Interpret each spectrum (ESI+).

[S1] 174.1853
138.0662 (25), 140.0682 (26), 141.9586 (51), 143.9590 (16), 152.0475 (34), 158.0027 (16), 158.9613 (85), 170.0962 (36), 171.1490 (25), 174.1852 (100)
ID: Best ion formula, uncertain: C10H24NO+. Some main peaks are unassigned, so the spectrum may be mixed.

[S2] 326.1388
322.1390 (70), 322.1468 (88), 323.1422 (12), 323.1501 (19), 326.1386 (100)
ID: Best ion formula, uncertain: C19H20NO4+. Some main peaks are unassigned, so the spectrum may be mixed.

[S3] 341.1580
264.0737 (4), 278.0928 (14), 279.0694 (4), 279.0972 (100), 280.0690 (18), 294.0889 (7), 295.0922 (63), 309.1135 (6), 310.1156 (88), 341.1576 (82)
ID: The ion is C20H22NO4+. What was isolated is the M+1 isotope of that ion.

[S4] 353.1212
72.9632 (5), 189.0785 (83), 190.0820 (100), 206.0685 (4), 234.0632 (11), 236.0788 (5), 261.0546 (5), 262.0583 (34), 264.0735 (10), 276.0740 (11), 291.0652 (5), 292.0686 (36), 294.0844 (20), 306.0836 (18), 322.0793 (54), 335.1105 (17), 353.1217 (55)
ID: The ion is C20H18NO5+. What was isolated is the M+1 isotope of that ion.

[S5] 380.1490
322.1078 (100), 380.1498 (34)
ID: Best ion formula, uncertain: C22H22NO5+.
Peak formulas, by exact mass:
322.1078 C19H16NO4+ (loss of C3H6O)
380.1498 C22H22NO5+ (precursor)

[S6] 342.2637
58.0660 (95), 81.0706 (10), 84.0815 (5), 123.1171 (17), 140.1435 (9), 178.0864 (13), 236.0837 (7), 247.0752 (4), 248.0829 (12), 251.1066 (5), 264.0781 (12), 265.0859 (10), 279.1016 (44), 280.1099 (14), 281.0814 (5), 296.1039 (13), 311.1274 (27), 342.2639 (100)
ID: Best ion formula, uncertain: C19H36NO4+.
Peak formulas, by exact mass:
58.0660 C3H8N+
81.0706 C6H9+
84.0815 C5H10N+
123.1171 C9H15+
140.1435 C9H18N+
178.0864 C10H12NO2+
342.2639 C19H36NO4+ (precursor)

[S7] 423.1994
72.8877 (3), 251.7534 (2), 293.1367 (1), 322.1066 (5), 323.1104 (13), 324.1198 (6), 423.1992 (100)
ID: Best ion formula, uncertain: C20H32NaO8+.
Peak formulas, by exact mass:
293.1367 C14H22NaO5+
323.1104 C14H20NaO7+
324.1198 C14H21NaO7+•
423.1992 C20H32NaO8+ (precursor)

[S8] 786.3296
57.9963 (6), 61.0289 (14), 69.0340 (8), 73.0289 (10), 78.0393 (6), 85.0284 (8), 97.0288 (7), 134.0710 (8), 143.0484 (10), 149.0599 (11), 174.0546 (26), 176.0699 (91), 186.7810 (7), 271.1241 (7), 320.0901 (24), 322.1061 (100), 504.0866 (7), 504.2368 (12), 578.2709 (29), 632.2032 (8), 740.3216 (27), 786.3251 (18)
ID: By mass alone: 134.0710 C7H8N3+, 97.0288 C5H5O2+, 85.0284 C4H5O2+, 73.0289 C3H5O2+, 69.0340 C4H5O+, 61.0289 C2H5O2+. Formula: undetermined. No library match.

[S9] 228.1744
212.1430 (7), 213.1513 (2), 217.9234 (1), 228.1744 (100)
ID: Ion C16H22N+, likely [M+H]+ of C16H21N; structure open.
Peak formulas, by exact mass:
212.1430 C15H18N+ (loss of CH4)
213.1513 C15H19N+•
228.1744 C16H22N+ (precursor)

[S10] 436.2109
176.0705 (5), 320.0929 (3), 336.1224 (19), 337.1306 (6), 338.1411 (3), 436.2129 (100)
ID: Ranked ion formulas (unconfirmed): C18H34N3O7S+, score 0.34. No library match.

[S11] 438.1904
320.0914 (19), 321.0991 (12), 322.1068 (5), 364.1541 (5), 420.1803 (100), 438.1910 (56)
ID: Best ion formula, uncertain: C25H28NO6+.
Peak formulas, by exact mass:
320.0914 C19H14NO4+
321.0991 C19H15NO4+•
364.1541 C22H22NO4+ (loss of C3H6O2)
420.1803 C25H26NO5+ (loss of H2O)
438.1910 C25H28NO6+ (precursor)

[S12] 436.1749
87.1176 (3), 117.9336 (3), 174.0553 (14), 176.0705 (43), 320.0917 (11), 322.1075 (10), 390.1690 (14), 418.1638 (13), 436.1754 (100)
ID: Best ion formula, uncertain: C25H26NO6+.
Peak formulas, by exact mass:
87.1176 C6H15+
174.0553 C10H8NO2+
176.0705 C10H10NO2+
320.0917 C19H14NO4+
322.1075 C19H16NO4+
436.1754 C25H26NO6+ (precursor)

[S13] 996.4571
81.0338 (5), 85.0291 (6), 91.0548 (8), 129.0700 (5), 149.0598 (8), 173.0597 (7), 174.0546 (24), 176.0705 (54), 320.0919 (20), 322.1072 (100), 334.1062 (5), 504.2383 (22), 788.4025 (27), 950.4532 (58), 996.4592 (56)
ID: Precursor loses CH2O2 to 950.4532. By mass alone: 129.0700 C10H9+, 91.0548 C7H7+, 85.0291 C4H5O2+. Formula: undetermined. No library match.

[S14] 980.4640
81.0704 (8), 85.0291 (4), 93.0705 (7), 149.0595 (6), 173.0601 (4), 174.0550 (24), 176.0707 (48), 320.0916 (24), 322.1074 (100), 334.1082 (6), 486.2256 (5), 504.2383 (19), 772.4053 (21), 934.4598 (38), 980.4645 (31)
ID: Precursor loses CH2O2 to 934.4598. By mass alone: 93.0705 C7H9+, 81.0704 C6H9+. Formula: undetermined. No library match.

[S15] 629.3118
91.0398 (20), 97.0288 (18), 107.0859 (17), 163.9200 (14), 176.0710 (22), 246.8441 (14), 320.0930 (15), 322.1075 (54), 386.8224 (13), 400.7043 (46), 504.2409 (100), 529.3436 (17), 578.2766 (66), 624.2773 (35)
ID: By mass alone: 107.0859 C8H11+, 97.0288 C5H5O2+, 91.0398 C3H7O3+. Formula: undetermined. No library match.
